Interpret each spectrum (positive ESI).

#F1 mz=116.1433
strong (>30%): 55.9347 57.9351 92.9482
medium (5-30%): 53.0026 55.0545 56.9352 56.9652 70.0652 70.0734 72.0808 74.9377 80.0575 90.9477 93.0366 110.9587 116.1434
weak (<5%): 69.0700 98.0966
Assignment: Fragments with one fitting formula: 72.0808 C4H10N+. tR 13 s.

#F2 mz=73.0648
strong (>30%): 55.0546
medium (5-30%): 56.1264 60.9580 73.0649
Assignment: C4H9O+; most likely C4H8O as [M+H]+. No structure assigned. tR 14 s.
Assigned peaks: 73.0649 C4H9O+ precursor; 55.0546 C4H7+
Chance of each structure for C4H8O [M+H]+: Tetrahydrofuran, C1CCOC1: 34%; Butanone, CCC(C)=O: 8%; 2-methylpropanal, CC(C)C=O: 6%; Cyclobutanol, OC1CCC1: 3%; none of these: 49%

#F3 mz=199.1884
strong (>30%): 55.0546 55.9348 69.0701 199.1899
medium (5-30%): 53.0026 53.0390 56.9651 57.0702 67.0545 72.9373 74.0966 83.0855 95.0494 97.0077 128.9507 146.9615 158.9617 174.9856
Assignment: Fragments with one fitting formula: 74.0966 C4H12N+. tR 14 s.

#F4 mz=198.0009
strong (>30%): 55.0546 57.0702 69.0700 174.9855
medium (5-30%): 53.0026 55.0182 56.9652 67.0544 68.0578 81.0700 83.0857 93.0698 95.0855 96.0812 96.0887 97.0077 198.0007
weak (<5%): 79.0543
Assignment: Not annotated. tR 14 s.

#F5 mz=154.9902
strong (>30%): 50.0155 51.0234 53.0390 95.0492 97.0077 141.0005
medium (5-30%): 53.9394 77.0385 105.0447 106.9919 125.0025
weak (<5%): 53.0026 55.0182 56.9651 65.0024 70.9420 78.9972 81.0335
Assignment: Reads as inorganic or metal-containing ion. This scan alone may not settle the call. tR 14 s.

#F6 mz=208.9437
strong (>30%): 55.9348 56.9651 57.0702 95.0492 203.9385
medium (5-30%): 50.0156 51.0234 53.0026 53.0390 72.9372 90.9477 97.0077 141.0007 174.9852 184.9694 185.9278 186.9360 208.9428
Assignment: No confident match or formula. tR 15 s.

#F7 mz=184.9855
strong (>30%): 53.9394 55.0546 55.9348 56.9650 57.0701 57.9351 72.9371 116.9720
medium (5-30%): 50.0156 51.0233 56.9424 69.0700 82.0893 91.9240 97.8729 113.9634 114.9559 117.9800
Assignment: Reads as inorganic or metal-containing ion. tR 15 s.

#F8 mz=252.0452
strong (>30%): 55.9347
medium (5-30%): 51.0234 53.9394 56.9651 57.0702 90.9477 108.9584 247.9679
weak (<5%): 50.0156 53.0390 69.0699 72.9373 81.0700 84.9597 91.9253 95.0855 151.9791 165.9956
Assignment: Reads as inorganic or metal-containing ion. tR 16 s.

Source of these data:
Source: Homo sapiens
MS platform: Q Exactive
Study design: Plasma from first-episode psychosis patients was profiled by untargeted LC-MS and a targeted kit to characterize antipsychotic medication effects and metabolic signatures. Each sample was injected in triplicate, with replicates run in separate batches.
Material: plasma
Clinical group: first episode psychosis
Dataset: Global and targeted metabolomics characterizes antipsychotic medications, amino acid signatures, and platelet-activating factor involvement in first-episode psychosis
